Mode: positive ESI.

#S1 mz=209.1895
117.959;100
209.190;69 C14H25O+ precursor
69.070;46 C5H9+
135.970;37
95.086;35 C7H11+
191.179;32 C14H23+ (H2O lost)
97.065;27 C6H9O+
121.101;24 C9H13+ (C5H12O lost)
107.086;23 C8H11+
93.070;23 C7H9+
81.070;23 C6H9+
135.117;22 C10H15+ (C4H10O lost)
97.101;21 C7H13+
109.101;20 C8H13+
149.096;12
83.086;10 C6H11+
149.133;9 C11H17+ (C3H8O lost)
79.054;8 C6H7+
-> Composition C14H25O+; not identified further. RT = 479 s

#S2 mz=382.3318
72.081;100 C4H10N+
118.086;89 C5H12NO2+
109.101;11 C8H13+
95.085;9 C7H11+
83.086;8 C6H11+
55.055;8 C4H7+
108.969;7
81.070;7 C6H9+
135.117;7 C10H15+
109.064;6 C7H9O+
82.913;6
90.122;6
69.070;5 C5H9+
-> A weak lead: FA 18:1 amide of valine, C23H43NO3, [M+H]+. RT = 487 s

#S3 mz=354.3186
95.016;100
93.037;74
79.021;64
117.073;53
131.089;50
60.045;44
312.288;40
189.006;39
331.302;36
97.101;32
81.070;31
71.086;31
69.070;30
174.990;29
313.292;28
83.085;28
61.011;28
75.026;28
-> Fragments with one fitting formula: 97.101 C7H13+, 83.085 C6H11+, 81.070 C6H9+, 71.086 C5H11+, 69.070 C5H9+, 60.045 C2H6NO+. RT = 494 s

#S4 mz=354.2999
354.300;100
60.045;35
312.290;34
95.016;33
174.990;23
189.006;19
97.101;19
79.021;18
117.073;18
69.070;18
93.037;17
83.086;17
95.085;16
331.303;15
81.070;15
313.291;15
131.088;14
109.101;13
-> Mass differences fit C2H2O to 312.290. Fragments with one fitting formula: 109.101 C8H13+, 97.101 C7H13+, 95.085 C7H11+, 83.086 C6H11+, 81.070 C6H9+, 69.070 C5H9+, 60.045 C2H6NO+. RT = 495 s

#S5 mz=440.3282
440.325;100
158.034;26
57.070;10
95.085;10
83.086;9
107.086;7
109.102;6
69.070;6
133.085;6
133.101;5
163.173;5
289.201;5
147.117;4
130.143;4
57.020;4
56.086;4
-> Fragments with one fitting formula: 147.117 C11H15+, 133.101 C10H13+, 109.102 C8H13+, 107.086 C8H11+, 95.085 C7H11+, 83.086 C6H11+, 69.070 C5H9+, 57.070 C4H9+. RT = 499 s

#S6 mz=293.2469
81.070;100 C6H9+
95.086;78 C7H11+
67.055;59 C5H7+
109.101;54 C8H13+
293.247;28 C19H33O2+ precursor
123.117;27 C9H15+
107.085;14 C8H11+
137.133;13 C10H17+
261.221;12 C18H29O+ (CH4O lost)
69.070;8 C5H9+
121.101;7 C9H13+
83.086;7 C6H11+
79.054;6 C6H7+
168.102;6
97.101;6 C7H13+
93.070;5 C7H9+
119.086;5 C9H11+
163.111;5 C11H15O+
-> Likely the lipid FA 18:3 methyl ester (C19H32O2, [M+H]+). RT = 510 s

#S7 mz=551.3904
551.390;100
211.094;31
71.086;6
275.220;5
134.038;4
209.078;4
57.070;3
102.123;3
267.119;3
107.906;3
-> Fragments with one fitting formula: 71.086 C5H11+, 57.070 C4H9+. RT = 533 s

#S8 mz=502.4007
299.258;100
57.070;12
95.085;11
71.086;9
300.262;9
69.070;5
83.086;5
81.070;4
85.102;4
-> Fragments with one fitting formula: 95.085 C7H11+, 71.086 C5H11+, 57.070 C4H9+. Candidate ion formulas, none certain: C28H57NO4P+ (76% of fragment height). RT = 583 s

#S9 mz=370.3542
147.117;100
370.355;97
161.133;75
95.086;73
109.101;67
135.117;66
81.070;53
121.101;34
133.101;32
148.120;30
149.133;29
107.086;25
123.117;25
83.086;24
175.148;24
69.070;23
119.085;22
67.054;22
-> Fragments with one fitting formula: 161.133 C12H17+, 149.133 C11H17+, 147.117 C11H15+, 135.117 C10H15+, 133.101 C10H13+, 123.117 C9H15+, 121.101 C9H13+, 119.085 C9H11+, 109.101 C8H13+, 107.086 C8H11+, 95.086 C7H11+, 83.086 C6H11+, 81.070 C6H9+, 69.070 C5H9+, 67.054 C5H7+. RT = 704 s

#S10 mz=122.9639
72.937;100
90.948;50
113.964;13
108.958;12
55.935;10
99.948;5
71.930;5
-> Reads as inorganic or metal-containing ion. RT = 728 s

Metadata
Sample origin: Homo sapiens
Mass spectrometer: Q Exactive
Preparation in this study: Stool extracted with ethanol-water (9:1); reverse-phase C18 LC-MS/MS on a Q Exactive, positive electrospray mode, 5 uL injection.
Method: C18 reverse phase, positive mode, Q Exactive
Extract: ethanol-water (9:1)
Material: stool
Treatment: sleep restriction/sleep loss
Time: visit 1
Data set: ONR Primary - Stool
